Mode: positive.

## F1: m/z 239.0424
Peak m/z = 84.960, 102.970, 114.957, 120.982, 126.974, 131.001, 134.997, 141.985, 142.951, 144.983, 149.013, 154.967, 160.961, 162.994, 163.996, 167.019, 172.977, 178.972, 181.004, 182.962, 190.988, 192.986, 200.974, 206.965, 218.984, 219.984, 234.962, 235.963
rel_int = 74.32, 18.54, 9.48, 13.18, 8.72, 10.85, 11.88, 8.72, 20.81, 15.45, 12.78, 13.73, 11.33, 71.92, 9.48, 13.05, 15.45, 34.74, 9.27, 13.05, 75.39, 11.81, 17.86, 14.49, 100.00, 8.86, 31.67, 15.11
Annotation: Reads as inorganic or metal-containing ion. Retention 0.2 min.

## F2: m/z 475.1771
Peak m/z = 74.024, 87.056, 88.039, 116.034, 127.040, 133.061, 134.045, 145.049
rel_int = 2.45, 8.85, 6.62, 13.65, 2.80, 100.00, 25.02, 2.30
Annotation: By mass alone: 116.034 C4H6NO3+, 88.039 C3H6NO2+, 87.056 C3H7N2O+. Retention 0.3 min.

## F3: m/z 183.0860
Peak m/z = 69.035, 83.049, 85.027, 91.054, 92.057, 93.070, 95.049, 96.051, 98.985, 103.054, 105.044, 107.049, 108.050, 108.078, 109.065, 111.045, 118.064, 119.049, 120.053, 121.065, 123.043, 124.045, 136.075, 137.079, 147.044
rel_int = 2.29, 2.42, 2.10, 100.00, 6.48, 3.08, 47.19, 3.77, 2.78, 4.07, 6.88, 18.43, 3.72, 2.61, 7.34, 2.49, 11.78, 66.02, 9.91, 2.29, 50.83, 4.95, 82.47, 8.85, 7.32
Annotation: Composition C6H15O6+; not identified further. Much of the strong signal is not assigned to this ion. Retention 0.3 min.

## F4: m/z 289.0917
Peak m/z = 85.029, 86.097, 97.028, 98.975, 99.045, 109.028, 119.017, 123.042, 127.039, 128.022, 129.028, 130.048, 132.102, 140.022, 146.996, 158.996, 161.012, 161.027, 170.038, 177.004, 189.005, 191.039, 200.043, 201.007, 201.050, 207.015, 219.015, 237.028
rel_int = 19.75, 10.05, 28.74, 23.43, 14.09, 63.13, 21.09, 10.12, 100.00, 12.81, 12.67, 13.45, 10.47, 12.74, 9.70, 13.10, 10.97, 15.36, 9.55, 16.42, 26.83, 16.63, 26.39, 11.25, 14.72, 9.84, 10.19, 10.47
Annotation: Losses from the precursor: C6H10O5 to 127.039, C6H12O6 to 109.028. By mass alone: 127.039 C6H7O3+, 109.028 C6H5O2+, 97.028 C5H5O2+, 86.097 C5H12N+. Retention 0.3 min.

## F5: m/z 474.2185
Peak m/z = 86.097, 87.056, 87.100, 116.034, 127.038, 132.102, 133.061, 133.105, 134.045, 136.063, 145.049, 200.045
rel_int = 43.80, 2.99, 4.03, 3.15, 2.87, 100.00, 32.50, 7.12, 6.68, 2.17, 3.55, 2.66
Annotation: By mass alone: 132.102 C6H14NO2+, 86.097 C5H12N+. Retention 0.4 min.

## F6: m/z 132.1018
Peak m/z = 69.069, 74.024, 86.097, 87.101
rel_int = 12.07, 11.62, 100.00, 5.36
assignment = C5H9+ (loss of CH5NO2), C2H4NO2+ (loss of C4H10), C5H12N+ (loss of CH2O2), -
Annotation: Likely Isoleucine, CCC(C)C(N)C(=O)O or a close isomer (C6H13NO2, [M+H]+). Class: Carboxylic acids and derivatives. Retention 0.4 min.
Ranked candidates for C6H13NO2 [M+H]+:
- Isoleucine, CCC(C)C(N)C(=O)O: 0.83
- none of these: 0.17

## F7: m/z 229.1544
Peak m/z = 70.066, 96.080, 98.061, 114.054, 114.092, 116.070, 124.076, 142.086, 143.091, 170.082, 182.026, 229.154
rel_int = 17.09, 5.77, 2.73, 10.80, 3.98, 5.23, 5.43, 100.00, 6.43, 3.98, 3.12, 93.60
assignment = -, C6H10N+, -, C5H8NO2+, -, C5H10NO2+, C7H10NO+, C7H12NO2+ (loss of C4H9NO), -, -, -, precursor
Annotation: Tentatively Tmap, CC(C(=O)N1CCCC1C(=O)[O-])[N+](C)(C)C (C11H21N2O3, [M]+). This scan alone may not settle the call. Retention 0.4 min.
Ranked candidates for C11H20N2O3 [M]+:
- Tmap, CC(C(=O)N1CCCC1C(=O)[O-])[N+](C)(C)C: 0.60
- none of these: 0.40

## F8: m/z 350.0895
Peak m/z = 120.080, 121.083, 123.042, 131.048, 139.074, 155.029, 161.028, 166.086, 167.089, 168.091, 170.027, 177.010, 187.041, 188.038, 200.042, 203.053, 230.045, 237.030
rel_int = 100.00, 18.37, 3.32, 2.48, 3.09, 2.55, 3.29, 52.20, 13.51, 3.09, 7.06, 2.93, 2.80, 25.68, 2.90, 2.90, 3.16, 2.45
assignment = C8H10N+, -, -, -, -, -, -, C9H12NO2+, -, -, C7H8NO2S+, -, -, C7H10NO3S+, -, -, -, -
Annotation: Tentative composition C13H20NO8S+. This scan alone may not settle the call. Retention 0.5 min.

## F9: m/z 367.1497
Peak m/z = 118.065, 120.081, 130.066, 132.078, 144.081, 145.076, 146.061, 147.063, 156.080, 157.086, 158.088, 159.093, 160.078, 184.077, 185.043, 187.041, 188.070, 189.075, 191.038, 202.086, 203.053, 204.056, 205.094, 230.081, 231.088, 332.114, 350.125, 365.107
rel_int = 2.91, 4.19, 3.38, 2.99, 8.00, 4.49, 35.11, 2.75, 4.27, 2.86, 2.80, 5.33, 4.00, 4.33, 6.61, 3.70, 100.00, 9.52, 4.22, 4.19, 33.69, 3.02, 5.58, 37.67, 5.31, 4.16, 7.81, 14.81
assignment = -, C8H10N+, -, -, C10H10N+, C9H9N2+, C9H8NO+, -, C11H10N+, -, -, -, -, -, -, -, C11H10NO2+, -, -, C12H12NO2+, -, -, -, C13H12NO3+, -, C17H18NO6+ (loss of H2O + NH3), -, -
Annotation: [M+H]+ of C17H22N2O7; a weak lead is 1-beta-D-Glucopyranosyl-L-tryptophan, NC(Cc1cn(C2OC(CO)C(O)C(O)C2O)c2ccccc12)C(=O)O or something close to it. Retention 0.6 min.
Ranked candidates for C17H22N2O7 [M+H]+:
- Tryptophan 2-C-mannoside, NC(Cc1c(C2OC(CO)C(O)C(O)C2O)[nH]c2ccccc12)C(=O)O: 0.29
- 1-beta-D-Glucopyranosyl-L-tryptophan, NC(Cc1cn(C2OC(CO)C(O)C(O)C2O)c2ccccc12)C(=O)O: 0.09
- NC(Cc1c[nH]c2ccccc12)C(=O)OC1C(O)OC(CO)C(O)C1O: 0.04
- none of these: 0.58

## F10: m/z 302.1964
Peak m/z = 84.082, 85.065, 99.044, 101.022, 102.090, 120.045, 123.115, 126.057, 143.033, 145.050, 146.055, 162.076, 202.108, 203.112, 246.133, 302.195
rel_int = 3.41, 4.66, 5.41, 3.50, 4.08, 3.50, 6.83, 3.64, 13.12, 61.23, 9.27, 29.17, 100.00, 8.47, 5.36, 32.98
assignment = -, C5H9O+, C5H7O2+, -, -, -, -, -, C6H7O4+, C6H9O4+, -, C6H12NO4+, C9H16NO4+, -, C11H20NO5+ (loss of C4H8), precursor
Annotation: [M+H]+ of C15H27NO5, probably CC1(C)CC(O)CC(C)(C)N1CCOC(=O)CCC(=O)O. Retention 0.6 min.
Ranked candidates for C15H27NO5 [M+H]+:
- CC1(C)CC(O)CC(C)(C)N1CCOC(=O)CCC(=O)O: 0.72
- none of these: 0.28

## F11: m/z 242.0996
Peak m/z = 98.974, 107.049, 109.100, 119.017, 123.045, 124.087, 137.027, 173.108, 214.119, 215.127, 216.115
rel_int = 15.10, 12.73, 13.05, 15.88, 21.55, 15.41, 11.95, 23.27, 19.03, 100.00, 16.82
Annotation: Composition C9H17NNaO5+; not identified further. This ion alone may not settle the call. Much of the strong signal is not assigned to this ion. Retention 0.6 min.

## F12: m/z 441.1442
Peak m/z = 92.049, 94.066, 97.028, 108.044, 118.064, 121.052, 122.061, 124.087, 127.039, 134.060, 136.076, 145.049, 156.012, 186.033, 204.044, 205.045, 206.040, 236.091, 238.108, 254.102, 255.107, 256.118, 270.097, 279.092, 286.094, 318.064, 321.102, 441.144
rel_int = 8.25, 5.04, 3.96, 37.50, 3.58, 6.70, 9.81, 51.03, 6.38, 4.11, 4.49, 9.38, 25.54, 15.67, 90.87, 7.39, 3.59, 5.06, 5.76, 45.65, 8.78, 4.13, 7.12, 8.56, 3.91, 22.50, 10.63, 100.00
assignment = C6H6N+, C6H8N+, C5H5O2+, C6H6NO+, -, -, -, C6H10N3+, C6H7O3+, C8H8NO+, C8H10NO+, C6H9O4+, C6H6NO2S+, -, -, -, -, C12H14NO4+, C12H16NO4+, C12H16NO5+, -, C12H18NO5+, C12H16NO6+, -, -, C12H16NO7S+, C14H17N4O3S+, precursor
Annotation: [M+H]+ of C18H24N4O7S, probably Cc1cc(C)nc(NS(=O)(=O)c2ccc(NC3OC(CO)C(O)C(O)C3O)cc2)n1. Class: Benzene and substituted derivatives. Retention 1.1 min.
Ranked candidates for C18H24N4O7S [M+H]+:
- Cc1cc(C)nc(NS(=O)(=O)c2ccc(NC3OC(CO)C(O)C(O)C3O)cc2)n1: 0.76
- none of these: 0.24

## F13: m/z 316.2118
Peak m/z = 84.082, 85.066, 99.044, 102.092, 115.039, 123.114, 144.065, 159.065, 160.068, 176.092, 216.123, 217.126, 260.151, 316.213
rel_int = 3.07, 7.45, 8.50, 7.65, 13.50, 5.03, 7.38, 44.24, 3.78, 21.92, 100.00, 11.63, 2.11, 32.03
assignment = -, -, C5H7O2+, C5H12NO+, C5H7O3+, -, C6H10NO3+, C7H11O4+, -, C7H14NO4+, C10H18NO4+, -, -, precursor
Annotation: Tentatively COC(=O)CCC(=O)OCCN1C(C)(C)CC(O)CC1(C)C (C16H29NO5, [M+H]+). Retention 1.5 min.
Ranked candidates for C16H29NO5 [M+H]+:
- COC(=O)CCC(=O)OCCN1C(C)(C)CC(O)CC1(C)C: 0.65
- C=C(CC(=O)OC)OOCCN1C(C)(C)CC(O)CC1(C)C: 0.06
- COC(=O)CCC(=O)OCCN1C(C)(C)CCC(O)C1(C)C: 0.03
- none of these: 0.26

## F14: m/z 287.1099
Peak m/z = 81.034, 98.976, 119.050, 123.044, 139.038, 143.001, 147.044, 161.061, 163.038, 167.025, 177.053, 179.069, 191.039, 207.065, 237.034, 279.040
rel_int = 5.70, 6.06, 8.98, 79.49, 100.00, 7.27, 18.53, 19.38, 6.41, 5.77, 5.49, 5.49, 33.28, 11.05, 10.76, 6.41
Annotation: By mass alone: 123.044 C7H7O2+, 81.034 C5H5O+. Retention 1.8 min.

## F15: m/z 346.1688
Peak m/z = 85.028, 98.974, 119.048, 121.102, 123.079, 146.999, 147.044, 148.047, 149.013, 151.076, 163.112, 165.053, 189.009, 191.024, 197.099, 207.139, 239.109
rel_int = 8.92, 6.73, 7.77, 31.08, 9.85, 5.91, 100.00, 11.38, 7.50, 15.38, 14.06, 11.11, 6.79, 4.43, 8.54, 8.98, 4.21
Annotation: By mass alone: 163.112 C11H15O+, 151.076 C9H11O2+, 85.028 C4H5O2+. Retention 2.0 min.

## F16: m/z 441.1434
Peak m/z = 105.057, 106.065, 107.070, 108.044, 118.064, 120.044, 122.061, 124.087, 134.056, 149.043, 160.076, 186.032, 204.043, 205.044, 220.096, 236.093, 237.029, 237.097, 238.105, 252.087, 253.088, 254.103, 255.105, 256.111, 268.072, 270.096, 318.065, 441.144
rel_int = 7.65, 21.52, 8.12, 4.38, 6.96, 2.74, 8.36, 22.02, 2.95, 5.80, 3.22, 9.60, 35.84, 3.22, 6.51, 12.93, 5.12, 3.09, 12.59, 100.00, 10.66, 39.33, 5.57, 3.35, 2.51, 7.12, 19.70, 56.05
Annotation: By mass alone: 124.087 C6H10N3+, 106.065 C7H8N+. Retention 2.0 min.

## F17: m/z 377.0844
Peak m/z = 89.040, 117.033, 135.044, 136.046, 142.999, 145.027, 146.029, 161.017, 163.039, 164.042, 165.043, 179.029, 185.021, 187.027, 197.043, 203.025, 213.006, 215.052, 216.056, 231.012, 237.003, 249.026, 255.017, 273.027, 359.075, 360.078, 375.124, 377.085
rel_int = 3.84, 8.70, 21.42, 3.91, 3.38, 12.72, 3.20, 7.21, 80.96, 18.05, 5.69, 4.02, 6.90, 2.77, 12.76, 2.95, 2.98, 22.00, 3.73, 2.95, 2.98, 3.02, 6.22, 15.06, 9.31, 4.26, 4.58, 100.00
assignment = -, C8H5O+, C8H7O2+, -, -, -, -, -, C9H7O3+, -, -, -, C9H6NaO3+, -, C7H10NaO5+, -, -, C7H12NaO6+, -, -, -, -, -, -, -, -, -, precursor
Annotation: Tentatively Chlorogenic Acid, O=C(C=Cc1ccc(O)c(O)c1)OC1CC(O)(C(=O)O)CC(O)C1O (C16H18O9, [M+Na]+). Retention 2.1 min.
Ranked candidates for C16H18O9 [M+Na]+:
- Chlorogenic Acid, O=C(C=Cc1ccc(O)c(O)c1)OC1CC(O)(C(=O)O)CC(O)C1O: 0.55
- Cryptochlorogenic acid, O=C(C=Cc1ccc(O)c(O)c1)OC1C(O)CC(O)(C(=O)O)CC1O: 0.13
- 1-Caffeoylquinic acid, O=C(C=Cc1ccc(O)c(O)c1)OC1(C(=O)O)CC(O)C(O)C(O)C1: 0.05
- none of these: 0.27

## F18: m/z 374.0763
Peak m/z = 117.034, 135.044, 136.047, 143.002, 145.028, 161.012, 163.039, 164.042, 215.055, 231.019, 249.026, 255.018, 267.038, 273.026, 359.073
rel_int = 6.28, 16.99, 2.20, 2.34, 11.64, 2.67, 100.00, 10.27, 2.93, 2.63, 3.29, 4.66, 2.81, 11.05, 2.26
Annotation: No annotation. Retention 2.1 min.

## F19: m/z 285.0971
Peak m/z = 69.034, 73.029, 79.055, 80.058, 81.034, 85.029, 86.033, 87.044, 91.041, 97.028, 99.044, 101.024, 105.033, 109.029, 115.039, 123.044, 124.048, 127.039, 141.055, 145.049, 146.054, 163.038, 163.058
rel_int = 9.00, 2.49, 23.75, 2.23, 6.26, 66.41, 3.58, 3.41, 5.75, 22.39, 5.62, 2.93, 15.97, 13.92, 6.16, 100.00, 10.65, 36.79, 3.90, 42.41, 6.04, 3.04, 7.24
assignment = C4H5O+, -, C6H7+, -, C5H5O+, C4H5O2+, -, -, -, C5H5O2+, C5H7O2+, -, C7H5O+, C6H5O2+, C5H7O3+, C7H7O2+, -, C6H7O3+, -, C6H9O4+, -, -, -
Annotation: Likely Benzoyl-beta-D-glucoside, O=C(OC1OC(CO)C(O)C(O)C1O)c1ccccc1 or a close isomer (C13H16O7, [M+H]+). Class: Organooxygen compounds. Retention 2.2 min.
Ranked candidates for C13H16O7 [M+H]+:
- Benzoyl-beta-D-glucoside, O=C(OC1OC(CO)C(O)C(O)C1O)c1ccccc1: 0.75
- none of these: 0.25

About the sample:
Source given for the study: food metagenome
Acquired on: maXis
Method: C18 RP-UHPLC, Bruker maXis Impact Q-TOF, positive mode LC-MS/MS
Material: food and beverage
Extract: ethanol
Data set: Global Foodomics dataset 3500
